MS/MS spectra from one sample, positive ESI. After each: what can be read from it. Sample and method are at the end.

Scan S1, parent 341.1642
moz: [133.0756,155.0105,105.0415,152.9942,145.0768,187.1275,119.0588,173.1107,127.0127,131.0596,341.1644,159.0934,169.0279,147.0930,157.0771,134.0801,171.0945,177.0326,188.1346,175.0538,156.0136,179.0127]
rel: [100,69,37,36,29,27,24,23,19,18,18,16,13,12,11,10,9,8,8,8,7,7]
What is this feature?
By mass alone: 133.0756 C8H9N2+, 131.0596 C8H7N2+. RT 4.1 min.

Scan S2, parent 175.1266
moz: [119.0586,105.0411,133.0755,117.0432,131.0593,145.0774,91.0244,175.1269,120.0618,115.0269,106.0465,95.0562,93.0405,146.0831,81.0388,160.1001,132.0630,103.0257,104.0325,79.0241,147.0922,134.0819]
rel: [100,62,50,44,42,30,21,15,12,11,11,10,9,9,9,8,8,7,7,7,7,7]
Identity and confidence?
No confident match or formula. RT 4.0 min.

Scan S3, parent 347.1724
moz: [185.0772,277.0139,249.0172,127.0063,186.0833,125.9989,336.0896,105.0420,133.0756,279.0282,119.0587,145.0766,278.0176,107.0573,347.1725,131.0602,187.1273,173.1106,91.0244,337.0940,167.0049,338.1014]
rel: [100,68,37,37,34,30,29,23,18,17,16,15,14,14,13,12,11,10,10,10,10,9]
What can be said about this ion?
By mass alone: 133.0756 C8H9N2+, 131.0602 C8H7N2+. RT 4.0 min.

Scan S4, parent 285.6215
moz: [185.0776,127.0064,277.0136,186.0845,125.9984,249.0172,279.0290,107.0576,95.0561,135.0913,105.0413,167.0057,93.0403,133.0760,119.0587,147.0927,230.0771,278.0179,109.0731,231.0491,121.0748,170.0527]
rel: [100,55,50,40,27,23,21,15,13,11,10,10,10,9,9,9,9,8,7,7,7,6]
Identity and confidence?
Not annotated. RT 3.8 min.

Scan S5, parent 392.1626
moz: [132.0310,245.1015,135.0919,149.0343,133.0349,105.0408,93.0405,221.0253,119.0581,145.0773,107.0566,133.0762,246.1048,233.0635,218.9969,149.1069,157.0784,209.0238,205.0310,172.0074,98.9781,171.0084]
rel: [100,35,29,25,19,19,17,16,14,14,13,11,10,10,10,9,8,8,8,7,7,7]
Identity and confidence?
By mass alone: 149.1069 C9H13N2+, 135.0919 C8H11N2+, 133.0762 C8H9N2+. RT 3.7 min.

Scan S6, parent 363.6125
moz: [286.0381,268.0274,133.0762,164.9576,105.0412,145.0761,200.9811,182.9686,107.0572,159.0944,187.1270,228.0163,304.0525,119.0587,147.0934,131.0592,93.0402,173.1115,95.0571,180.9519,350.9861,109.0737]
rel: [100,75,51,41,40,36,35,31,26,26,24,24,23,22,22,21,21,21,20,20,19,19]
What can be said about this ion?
By mass alone: 145.0761 C9H9N2+, 133.0762 C8H9N2+. RT 4.0 min.

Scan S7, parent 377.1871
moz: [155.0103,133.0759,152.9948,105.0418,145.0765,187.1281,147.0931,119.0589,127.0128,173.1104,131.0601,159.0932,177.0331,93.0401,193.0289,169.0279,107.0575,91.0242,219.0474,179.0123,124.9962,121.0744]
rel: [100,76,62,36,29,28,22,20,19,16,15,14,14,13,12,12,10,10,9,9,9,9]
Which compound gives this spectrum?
By mass alone: 133.0759 C8H9N2+, 131.0601 C8H7N2+. RT 4.1 min.

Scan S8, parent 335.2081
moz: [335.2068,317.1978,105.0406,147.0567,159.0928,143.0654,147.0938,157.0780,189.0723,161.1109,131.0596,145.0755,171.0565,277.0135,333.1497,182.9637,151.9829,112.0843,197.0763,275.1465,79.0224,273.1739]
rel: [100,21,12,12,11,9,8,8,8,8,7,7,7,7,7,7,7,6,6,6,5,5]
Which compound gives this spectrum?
Precursor loses H2O to 317.1978. By mass alone: 145.0755 C9H9N2+, 131.0596 C8H7N2+. RT 3.8 min.

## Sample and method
Study organism: Several mushrooms species
Mass spectrometer: impact HD
Study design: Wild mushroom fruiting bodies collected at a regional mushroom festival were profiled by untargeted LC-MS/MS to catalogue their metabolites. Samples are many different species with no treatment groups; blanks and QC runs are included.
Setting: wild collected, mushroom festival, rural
Extract: methanol
Material: mushroom fruiting body tissue
Project: Mount Pisgah Mushrooms 2019 Samples
MassIVE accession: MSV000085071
